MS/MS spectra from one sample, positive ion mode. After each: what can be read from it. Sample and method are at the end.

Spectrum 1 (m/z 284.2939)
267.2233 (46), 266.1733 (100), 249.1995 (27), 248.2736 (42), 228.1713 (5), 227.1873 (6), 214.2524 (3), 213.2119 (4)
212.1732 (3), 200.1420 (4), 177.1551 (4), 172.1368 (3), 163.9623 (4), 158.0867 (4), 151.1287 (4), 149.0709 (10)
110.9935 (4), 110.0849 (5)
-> Best ion formula, uncertain: C18H38NO+. Elutes at 5355 s.

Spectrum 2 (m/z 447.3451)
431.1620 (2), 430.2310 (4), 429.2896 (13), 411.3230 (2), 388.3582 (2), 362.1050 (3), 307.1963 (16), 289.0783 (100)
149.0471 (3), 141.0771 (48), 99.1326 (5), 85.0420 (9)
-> Best ion formula, uncertain: C28H47O4+. This scan alone may not settle the call. Much of the strong signal is not assigned to this ion. Elutes at 5354 s.

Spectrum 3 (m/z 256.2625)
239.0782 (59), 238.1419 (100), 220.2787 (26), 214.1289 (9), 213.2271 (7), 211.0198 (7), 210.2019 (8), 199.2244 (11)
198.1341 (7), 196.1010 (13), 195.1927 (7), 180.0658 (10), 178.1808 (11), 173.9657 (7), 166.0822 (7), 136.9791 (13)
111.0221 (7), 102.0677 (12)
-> Best ion formula, uncertain: C16H34NO+. This scan alone may not settle the call. Much of the strong signal is not assigned to this ion. Elutes at 5378 s.

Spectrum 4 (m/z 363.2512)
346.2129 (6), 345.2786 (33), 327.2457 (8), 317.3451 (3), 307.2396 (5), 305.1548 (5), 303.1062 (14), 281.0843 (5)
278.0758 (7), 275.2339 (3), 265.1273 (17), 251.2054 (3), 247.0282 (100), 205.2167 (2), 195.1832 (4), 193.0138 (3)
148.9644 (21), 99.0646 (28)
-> Best ion formula, uncertain: C22H35O4+. This scan alone may not settle the call. Much of the strong signal is not assigned to this ion. Elutes at 5362 s.

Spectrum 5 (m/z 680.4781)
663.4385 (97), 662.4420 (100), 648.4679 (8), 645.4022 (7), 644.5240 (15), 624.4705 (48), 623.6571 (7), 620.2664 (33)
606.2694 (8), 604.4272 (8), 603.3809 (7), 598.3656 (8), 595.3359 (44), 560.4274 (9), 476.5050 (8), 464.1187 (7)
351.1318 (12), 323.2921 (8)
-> Best ion formula, uncertain: C42H67NO4P+. Another ion of the same compound would help confirm this. Elutes at 5364 s.

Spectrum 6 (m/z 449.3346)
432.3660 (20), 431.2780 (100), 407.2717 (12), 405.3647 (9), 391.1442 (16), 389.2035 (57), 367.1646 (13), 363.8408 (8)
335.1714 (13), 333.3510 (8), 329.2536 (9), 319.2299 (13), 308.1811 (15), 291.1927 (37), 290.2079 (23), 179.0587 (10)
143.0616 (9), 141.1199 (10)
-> Ion formula C26H45N2O4+; adduct and structure open. This scan alone may not settle the call. Elutes at 5369 s.

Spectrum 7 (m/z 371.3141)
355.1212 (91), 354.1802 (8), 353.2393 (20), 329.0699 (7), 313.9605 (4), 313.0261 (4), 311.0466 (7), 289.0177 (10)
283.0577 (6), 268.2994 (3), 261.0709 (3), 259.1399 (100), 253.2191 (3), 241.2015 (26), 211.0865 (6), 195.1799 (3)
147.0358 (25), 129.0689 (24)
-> Ion formula C22H43O4+; adduct and structure open. This scan alone may not settle the call. Much of the strong signal is not assigned to this ion. Elutes at 5366 s.

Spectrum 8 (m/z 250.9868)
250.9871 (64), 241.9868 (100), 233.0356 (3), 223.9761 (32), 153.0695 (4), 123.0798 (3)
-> Reads as inorganic or metal-containing ion. Estimated probability 0.80. Elutes at 5374 s.

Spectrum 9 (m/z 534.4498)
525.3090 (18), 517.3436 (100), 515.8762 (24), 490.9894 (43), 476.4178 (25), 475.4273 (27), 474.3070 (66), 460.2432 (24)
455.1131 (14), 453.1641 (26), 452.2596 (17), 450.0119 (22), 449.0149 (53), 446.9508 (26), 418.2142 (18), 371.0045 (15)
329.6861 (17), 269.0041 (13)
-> Best ion formula, uncertain: C33H60NO4+. This scan alone may not settle the call. Much of the strong signal is not assigned to this ion. Elutes at 5360 s.

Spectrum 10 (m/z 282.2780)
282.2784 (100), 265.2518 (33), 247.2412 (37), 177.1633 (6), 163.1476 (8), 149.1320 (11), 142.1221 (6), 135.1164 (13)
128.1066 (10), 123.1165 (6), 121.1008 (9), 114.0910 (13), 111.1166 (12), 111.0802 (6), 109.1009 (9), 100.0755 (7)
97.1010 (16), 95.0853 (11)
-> A weak lead: FA 18:1 amide, C18H35NO, [M+H]+. Estimated probability 0.50. Elutes at 5384 s.
Assigned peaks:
- 282.2784: precursor
- 265.2518: C18H33O+ loss of NH3
- 247.2412: C18H31+ loss of H2O + NH3
- 149.1320: C11H17+
- 142.1221: C8H16NO+
- 135.1164: C10H15+
- 128.1066: C7H14NO+
- 123.1165: C9H15+
- 121.1008: C9H13+
- 114.0910: C6H12NO+
- 111.1166: C8H15+
- 111.0802: C7H11O+
- 109.1009: C8H13+
- 100.0755: C5H10NO+
- 97.1010: C7H13+
- 95.0853: C7H11+

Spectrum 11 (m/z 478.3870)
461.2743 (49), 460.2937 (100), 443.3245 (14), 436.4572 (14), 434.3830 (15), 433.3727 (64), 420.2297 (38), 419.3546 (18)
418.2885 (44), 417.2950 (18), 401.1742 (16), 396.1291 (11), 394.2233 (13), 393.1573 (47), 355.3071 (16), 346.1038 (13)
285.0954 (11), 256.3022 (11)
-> Best ion formula, uncertain: C29H52NO4+. This scan alone may not settle the call. Much of the strong signal is not assigned to this ion. Elutes at 5387 s.

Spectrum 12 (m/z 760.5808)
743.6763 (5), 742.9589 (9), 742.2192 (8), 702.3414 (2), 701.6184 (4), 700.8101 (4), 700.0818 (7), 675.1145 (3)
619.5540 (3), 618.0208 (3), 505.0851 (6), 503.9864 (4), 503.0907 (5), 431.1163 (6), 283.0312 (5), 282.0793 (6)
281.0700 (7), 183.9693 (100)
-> Best ion formula, uncertain: C42H83NO8P+. Much of the strong signal is not assigned to this ion. Elutes at 5381 s.

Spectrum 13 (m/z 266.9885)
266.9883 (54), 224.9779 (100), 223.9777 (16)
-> Reads as inorganic or metal-containing ion. Estimated probability 0.80. Elutes at 5387 s.

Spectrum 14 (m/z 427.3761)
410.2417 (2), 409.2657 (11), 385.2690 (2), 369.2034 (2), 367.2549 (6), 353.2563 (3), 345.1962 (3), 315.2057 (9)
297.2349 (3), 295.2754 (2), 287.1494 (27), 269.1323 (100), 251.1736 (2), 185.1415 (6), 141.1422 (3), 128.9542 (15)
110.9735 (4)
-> Ion formula C26H51O4+; adduct and structure open. This scan alone may not settle the call. Much of the strong signal is not assigned to this ion. Elutes at 5399 s.

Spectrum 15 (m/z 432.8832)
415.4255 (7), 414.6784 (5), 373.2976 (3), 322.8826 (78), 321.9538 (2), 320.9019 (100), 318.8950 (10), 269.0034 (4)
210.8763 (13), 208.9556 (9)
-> Reads as inorganic or metal-containing ion. Estimated probability 0.80. Elutes at 5380 s.

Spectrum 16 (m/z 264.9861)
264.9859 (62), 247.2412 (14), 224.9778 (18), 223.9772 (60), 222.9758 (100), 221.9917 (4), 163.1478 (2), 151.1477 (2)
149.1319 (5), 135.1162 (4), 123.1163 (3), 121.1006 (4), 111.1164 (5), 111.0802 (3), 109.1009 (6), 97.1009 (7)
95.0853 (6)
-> Neutral losses: C2H2O to 222.9758. Elutes at 5399 s.

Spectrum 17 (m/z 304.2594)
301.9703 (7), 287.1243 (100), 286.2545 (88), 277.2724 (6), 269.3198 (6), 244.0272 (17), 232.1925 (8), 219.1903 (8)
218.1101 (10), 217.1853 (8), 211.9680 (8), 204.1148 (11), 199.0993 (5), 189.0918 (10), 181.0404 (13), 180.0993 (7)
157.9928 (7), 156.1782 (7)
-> Ion formula C18H35NNaO+; adduct and structure open. Another ion of the same compound would help confirm this. Much of the strong signal is not assigned to this ion. Elutes at 5382 s.

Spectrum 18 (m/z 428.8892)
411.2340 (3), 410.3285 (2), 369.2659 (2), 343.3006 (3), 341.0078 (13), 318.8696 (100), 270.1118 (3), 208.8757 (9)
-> Ion formula C9H16Cl6O4P+; adduct and structure open. This scan alone may not settle the call. Much of the strong signal is not assigned to this ion. Elutes at 5371 s.

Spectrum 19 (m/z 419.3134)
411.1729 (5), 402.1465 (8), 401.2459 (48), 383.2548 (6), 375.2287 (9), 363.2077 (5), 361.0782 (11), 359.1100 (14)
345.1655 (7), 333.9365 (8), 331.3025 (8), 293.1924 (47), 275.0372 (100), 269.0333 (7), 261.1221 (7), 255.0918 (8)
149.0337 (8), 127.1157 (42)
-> Best ion formula, uncertain: C26H43O4+. This scan alone may not settle the call. Much of the strong signal is not assigned to this ion. Elutes at 5397 s.

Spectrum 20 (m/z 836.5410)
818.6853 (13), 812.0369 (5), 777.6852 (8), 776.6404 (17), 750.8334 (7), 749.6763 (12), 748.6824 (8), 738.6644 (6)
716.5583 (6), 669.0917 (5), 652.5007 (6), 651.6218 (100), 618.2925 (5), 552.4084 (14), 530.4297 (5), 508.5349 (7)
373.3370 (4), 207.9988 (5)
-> Best ion formula, uncertain: C46H79NO10P+. This scan alone may not settle the call. Elutes at 5373 s.

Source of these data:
Source: Mus musculus
Acquired on: LTQ Orbitrap Velos
Study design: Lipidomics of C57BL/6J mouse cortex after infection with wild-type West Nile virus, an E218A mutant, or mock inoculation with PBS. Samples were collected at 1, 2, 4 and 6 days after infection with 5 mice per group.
Sample metadata: material: brain cortex; treatment: wild-type West Nile virus; method: LC-MS/MS lipidomics, positive mode, C18 150 mm; time: 4 days; strain: C57BL/6J; extract: MPLEx chloroform/methanol, lipid phase
Project: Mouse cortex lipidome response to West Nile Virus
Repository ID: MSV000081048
